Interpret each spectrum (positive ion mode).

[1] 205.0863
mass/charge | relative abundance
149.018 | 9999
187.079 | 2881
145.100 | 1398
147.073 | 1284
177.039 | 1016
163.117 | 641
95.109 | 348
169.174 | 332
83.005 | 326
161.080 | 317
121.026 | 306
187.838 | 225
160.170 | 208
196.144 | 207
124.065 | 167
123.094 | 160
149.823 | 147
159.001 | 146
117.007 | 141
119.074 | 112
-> Tentative composition C12H13O3+. This scan alone may not settle the call. Some main peaks are unassigned, so the spectrum may be mixed. It comes off at 7.8 min.

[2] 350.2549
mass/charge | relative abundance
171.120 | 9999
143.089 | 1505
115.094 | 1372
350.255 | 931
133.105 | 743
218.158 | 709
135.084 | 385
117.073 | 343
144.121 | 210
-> Tentative formulas, best first: C18H40NOS2+, score 0.13. It comes off at 7.6 min.

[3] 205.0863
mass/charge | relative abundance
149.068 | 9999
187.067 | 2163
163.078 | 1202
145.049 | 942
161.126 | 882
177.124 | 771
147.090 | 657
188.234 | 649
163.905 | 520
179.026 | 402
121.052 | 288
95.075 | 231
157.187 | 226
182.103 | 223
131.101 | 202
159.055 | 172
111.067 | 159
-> Tentative composition C12H13O3+. This scan alone may not settle the call. Some main peaks are unassigned, so the spectrum may be mixed. It comes off at 8.0 min.

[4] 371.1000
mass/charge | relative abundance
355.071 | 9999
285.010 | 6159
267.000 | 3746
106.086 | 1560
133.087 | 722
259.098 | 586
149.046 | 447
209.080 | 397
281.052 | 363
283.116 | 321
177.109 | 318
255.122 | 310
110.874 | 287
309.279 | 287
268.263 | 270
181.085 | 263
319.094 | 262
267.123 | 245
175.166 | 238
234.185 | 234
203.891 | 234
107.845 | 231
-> Reads as siloxane background ion. Confidence 0.95. It comes off at 7.9 min.

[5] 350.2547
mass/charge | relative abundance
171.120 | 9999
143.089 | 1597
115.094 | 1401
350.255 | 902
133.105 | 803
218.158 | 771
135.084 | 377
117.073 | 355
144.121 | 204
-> Tentative formulas, best first: C21H36NOS+, score 0.14. It comes off at 7.3 min.

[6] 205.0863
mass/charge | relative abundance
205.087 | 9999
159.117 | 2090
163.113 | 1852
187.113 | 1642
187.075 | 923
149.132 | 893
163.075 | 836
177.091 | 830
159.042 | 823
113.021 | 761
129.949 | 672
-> Tentative composition C12H13O3+. It comes off at 7.8 min.

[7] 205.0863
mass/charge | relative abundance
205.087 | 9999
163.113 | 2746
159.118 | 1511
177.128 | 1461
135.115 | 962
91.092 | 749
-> Tentative composition C12H13O3+. This scan alone may not settle the call. It comes off at 7.5 min.

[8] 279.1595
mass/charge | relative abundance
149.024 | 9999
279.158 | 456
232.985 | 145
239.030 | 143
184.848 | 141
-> Likely formula C16H22O4 ([M+H]+, ion C16H23O4+). Likely class: Benzene and substituted derivatives. Confidence 0.78. It comes off at 8.1 min.
Possible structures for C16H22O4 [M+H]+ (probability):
Dibutyl phthalate, CCCCOC(=O)c1ccccc1C(=O)OCCCC 0.26
Diisobutyl phthalate, CC(C)COC(=O)c1ccccc1C(=O)OCC(C)C 0.06
Octyl hydrogen phthalate, CCCCCCCCOC(=O)c1ccccc1C(=O)O 0.06
none of these 0.62
Peak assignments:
149.024 C8H5O3+
279.158 precursor

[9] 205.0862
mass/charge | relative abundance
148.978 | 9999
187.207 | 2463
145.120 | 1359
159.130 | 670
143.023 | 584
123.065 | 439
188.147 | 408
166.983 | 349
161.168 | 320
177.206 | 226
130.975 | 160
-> Tentative composition C12H13O3+. This scan alone may not settle the call. Some main peaks are unassigned, so the spectrum may be mixed. It comes off at 8.3 min.

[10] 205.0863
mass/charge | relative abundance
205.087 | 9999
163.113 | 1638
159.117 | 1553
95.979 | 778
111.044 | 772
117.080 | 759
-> Tentative composition C12H13O3+. This scan alone may not settle the call. It comes off at 7.2 min.

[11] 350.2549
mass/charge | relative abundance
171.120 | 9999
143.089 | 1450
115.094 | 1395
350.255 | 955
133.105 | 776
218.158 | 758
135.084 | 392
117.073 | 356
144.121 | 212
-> Tentative formulas, best first: C18H40NOS2+, score 0.13. It comes off at 7.8 min.

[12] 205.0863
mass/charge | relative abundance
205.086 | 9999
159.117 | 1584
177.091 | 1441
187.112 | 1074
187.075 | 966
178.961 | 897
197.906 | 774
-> Tentative composition C12H13O3+. It comes off at 7.6 min.

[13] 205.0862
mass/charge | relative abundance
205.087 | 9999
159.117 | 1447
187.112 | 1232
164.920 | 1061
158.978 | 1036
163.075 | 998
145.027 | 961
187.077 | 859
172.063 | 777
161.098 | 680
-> Tentative composition C12H13O3+. It comes off at 8.3 min.

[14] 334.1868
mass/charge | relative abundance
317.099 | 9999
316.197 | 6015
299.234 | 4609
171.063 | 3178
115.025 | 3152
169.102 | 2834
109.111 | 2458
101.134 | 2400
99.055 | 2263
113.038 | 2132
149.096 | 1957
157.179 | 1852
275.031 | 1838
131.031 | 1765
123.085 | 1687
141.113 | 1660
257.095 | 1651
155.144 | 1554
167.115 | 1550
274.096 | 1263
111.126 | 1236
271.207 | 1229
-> Fragments with one fitting formula: 169.102 C13H13+, 101.134 C7H17+. It comes off at 8.2 min.

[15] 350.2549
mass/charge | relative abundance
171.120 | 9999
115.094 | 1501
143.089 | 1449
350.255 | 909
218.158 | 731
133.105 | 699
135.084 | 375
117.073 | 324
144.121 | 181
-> Tentative formulas, best first: C18H40NOS2+, score 0.10. It comes off at 8.3 min.

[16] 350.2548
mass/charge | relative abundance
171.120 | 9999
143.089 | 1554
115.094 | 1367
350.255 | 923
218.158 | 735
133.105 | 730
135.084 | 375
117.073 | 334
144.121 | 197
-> Tentative formulas, best first: C18H40NOS2+, score 0.13. It comes off at 7.2 min.

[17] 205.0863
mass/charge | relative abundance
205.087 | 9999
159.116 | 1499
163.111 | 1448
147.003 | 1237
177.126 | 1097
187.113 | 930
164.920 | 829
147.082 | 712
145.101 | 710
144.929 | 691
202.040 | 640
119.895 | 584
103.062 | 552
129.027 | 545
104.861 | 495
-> Tentative composition C12H13O3+. This scan alone may not settle the call. It comes off at 8.0 min.

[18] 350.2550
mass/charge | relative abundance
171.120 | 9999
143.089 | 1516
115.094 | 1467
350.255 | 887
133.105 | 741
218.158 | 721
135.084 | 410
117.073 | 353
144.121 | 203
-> Tentative formulas, best first: C18H40NOS2+, score 0.13. It comes off at 7.5 min.

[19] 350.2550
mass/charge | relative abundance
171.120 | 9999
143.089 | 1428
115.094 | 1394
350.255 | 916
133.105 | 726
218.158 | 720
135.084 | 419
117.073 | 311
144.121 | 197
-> Tentative formulas, best first: C18H40NOS2+, score 0.13. It comes off at 8.2 min.

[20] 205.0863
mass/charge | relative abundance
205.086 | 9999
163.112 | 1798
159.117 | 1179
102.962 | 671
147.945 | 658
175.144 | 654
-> Composition C12H13O3+; not identified further. This scan alone may not settle the call. It comes off at 7.3 min.

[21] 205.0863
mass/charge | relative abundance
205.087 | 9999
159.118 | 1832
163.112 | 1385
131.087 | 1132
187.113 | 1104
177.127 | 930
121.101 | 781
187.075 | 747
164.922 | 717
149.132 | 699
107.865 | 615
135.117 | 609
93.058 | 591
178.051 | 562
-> Tentative composition C12H13O3+. This scan alone may not settle the call. It comes off at 8.1 min.

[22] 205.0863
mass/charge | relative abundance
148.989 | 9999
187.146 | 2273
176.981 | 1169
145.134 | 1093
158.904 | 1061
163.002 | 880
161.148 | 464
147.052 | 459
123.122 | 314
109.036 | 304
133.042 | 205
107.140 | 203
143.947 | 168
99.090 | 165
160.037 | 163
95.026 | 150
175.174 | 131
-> Tentative composition C12H13O3+. This scan alone may not settle the call. Some main peaks are unassigned, so the spectrum may be mixed. It comes off at 7.6 min.

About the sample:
Mass spectrometer: LTQ Velos ETD
Run details: method: lipidomics LC-MS/MS positive mode; run type: blank
Dataset: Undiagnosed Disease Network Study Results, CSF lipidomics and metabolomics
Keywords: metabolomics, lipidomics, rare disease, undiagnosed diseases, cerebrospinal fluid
